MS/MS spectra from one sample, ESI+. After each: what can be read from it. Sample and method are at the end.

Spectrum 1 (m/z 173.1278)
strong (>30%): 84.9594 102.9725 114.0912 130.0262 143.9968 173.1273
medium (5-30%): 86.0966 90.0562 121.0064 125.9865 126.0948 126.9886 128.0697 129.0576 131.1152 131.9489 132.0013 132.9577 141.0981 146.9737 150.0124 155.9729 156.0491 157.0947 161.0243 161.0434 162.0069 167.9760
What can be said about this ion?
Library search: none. No confident formula. Neutral losses: C2H7N to 128.0697. Low-mass fragments fit 90.0562 C3H8NO2+, 86.0966 C5H12N+. It comes off at 1.0 min.

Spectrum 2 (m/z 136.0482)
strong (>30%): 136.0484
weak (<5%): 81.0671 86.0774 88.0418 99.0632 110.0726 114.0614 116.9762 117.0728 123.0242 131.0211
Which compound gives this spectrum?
Tentative composition C4H7N3NaO+. Another ion of the same compound would help confirm this. It comes off at 0.3 min.

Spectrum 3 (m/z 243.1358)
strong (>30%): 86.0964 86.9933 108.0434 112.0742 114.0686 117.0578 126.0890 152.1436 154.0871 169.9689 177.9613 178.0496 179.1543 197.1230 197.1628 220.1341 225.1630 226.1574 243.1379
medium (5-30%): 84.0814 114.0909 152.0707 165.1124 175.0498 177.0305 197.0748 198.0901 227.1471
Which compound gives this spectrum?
Tentative composition C11H19N2O4+. This scan alone may not settle the call. It comes off at 1.7 min.

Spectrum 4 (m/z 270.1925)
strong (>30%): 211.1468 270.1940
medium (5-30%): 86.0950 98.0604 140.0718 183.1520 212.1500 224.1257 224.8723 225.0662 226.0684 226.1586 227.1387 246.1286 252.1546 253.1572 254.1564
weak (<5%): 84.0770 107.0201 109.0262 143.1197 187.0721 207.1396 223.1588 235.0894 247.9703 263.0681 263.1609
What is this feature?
Tentative composition C12H24N5O2+. This scan alone may not settle the call. It comes off at 1.8 min.

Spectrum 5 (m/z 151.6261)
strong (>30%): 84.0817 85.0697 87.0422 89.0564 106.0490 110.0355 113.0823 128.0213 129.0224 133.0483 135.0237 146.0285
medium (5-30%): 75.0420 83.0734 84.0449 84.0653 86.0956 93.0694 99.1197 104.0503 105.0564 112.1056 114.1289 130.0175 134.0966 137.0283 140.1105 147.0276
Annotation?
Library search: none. No confident formula. It comes off at 0.3 min.

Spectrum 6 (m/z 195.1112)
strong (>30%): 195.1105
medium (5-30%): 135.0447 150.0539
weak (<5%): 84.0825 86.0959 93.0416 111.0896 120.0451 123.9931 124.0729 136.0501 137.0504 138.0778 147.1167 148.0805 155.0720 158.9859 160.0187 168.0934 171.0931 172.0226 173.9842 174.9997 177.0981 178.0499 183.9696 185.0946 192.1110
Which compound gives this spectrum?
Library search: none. No confident formula. Neutral losses: C2H7N to 150.0539. Low-mass fragments fit 86.0959 C5H12N+. It comes off at 1.5 min.

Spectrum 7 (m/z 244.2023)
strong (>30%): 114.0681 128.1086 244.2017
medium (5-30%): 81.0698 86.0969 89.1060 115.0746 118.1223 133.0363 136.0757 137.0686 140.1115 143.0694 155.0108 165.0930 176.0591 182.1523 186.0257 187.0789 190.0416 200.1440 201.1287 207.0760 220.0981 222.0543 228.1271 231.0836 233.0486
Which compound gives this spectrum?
Tentative composition C12H26N3O2+. Another ion of the same compound would help confirm this. It comes off at 1.8 min.

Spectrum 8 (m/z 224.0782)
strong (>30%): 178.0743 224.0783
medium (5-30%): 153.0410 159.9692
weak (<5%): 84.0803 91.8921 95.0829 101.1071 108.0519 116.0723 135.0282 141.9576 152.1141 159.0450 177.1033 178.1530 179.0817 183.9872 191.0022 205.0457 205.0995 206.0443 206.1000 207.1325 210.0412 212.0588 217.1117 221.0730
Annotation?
Tentative composition C8H10N5O3+. It comes off at 1.5 min.

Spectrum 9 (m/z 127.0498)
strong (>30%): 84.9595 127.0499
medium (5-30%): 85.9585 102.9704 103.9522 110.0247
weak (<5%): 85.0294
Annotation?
Ion formula C5H7N2O2+; adduct and structure open. This scan alone may not settle the call. Much of the strong signal is not assigned to this ion. It comes off at 0.7 min.

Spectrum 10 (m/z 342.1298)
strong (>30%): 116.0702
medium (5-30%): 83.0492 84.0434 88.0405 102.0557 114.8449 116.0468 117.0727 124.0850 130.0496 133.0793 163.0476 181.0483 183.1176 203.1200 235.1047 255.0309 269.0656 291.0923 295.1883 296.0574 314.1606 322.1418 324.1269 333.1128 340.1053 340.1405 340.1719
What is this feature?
Ion C14H20N3O7+, likely [M+H]+ of C14H19N3O7; structure open. This scan alone may not settle the call. It comes off at 1.7 min.
Ranked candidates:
O=C(O)CC(NC(=O)C1CCC(=O)N1)C(=O)N1CCCC1C(=O)O as [M+H]+ (in silico): 0.12
Glu-Asp-Pro, NC(CCC(=O)O)C(=O)NC(CC(=O)O)C(=O)N1CCCC1C(=O)O as [M+H-H2O]+: 0.04
none of these: 0.84

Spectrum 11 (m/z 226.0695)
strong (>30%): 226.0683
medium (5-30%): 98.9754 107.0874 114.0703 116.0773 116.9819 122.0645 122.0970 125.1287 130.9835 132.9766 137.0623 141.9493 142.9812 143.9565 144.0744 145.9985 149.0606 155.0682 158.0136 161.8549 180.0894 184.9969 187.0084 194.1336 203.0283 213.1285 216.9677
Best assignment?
Tentative composition C8H13NNaO5+. Another ion of the same compound would help confirm this. It comes off at 0.4 min.

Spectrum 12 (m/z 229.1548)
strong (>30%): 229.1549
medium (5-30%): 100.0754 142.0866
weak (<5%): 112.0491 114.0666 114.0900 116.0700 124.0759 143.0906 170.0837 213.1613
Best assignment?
Ion C11H21N2O3+, likely [M+H]+ of C11H20N2O3; structure open. It comes off at 0.3 min.

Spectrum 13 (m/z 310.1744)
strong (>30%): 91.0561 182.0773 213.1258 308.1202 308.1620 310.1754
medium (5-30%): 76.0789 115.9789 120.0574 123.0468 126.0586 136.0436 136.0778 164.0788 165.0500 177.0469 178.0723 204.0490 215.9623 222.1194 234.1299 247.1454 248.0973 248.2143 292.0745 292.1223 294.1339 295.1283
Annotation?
Tentative composition C15H24N3O4+. This scan alone may not settle the call. Much of the strong signal is not assigned to this ion. It comes off at 1.6 min.

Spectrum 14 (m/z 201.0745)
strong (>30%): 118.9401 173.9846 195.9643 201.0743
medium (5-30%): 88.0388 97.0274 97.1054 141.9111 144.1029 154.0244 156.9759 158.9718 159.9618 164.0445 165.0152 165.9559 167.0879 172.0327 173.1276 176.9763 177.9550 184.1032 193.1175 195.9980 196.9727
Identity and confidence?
Tentative composition C7H14NaO5+. Another ion of the same compound would help confirm this. Much of the strong signal is not assigned to this ion. It comes off at 0.7 min.

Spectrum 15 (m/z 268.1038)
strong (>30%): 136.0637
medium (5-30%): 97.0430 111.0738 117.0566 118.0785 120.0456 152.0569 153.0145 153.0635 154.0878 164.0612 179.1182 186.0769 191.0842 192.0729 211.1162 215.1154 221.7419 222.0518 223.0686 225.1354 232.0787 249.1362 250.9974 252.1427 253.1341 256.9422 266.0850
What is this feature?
Tentatively Adenosine, Nc1ncnc2c1ncn2C1OC(CO)C(O)C1O or a related isomer (C10H13N5O4, [M+H]+). This scan alone may not settle the call. It comes off at 0.7 min.
Ranked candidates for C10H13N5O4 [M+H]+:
Adenosine, Nc1ncnc2c1ncn2C1OC(CO)C(O)C1O: 0.18
2-(6-aminopurin-9-yl)oxane-3,4,5-triol, Nc1ncnc2c1ncn2C1OCC(O)C(O)C1O: 0.03
none of these: 0.79

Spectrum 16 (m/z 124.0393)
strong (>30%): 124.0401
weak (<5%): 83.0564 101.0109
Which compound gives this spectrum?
Ion formula C6H6NO2+; adduct and structure open. This scan alone may not settle the call. It comes off at 0.5 min.

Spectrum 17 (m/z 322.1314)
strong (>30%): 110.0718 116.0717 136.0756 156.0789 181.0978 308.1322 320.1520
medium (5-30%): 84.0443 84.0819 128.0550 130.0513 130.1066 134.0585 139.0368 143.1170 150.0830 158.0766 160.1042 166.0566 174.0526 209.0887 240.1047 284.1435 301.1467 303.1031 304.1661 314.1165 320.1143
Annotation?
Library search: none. No confident formula. Low-mass fragments fit 116.0717 C5H10NO2+, 84.0819 C5H10N+. It comes off at 1.8 min.

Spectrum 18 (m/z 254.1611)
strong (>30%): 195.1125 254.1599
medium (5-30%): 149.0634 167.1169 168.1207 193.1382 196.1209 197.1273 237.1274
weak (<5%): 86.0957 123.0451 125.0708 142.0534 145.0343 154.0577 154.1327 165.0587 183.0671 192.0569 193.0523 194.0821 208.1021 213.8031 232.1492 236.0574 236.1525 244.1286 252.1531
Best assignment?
Tentatively Verpacamide A, NC(N)=NCCCC1NC(=O)C2CCCN2C1=O or a related isomer (C11H19N5O2, [M+H]+). Likely class: Carboxylic acids and derivatives. This scan alone may not settle the call. It comes off at 1.5 min.
Ranked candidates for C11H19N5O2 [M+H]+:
Verpacamide A, NC(N)=NCCCC1NC(=O)C2CCCN2C1=O: 0.65
none of these: 0.35

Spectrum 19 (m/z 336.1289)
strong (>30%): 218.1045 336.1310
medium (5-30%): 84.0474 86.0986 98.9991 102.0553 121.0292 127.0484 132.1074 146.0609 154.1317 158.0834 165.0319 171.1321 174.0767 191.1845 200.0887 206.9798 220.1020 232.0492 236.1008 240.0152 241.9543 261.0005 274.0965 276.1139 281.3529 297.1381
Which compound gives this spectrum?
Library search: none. No confident formula. Neutral losses: C6H10O5 to 174.0767. Low-mass fragments fit 102.0553 C4H8NO2+. It comes off at 0.5 min.

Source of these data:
Organism: Mus musculus
MS platform: maXis
Preparation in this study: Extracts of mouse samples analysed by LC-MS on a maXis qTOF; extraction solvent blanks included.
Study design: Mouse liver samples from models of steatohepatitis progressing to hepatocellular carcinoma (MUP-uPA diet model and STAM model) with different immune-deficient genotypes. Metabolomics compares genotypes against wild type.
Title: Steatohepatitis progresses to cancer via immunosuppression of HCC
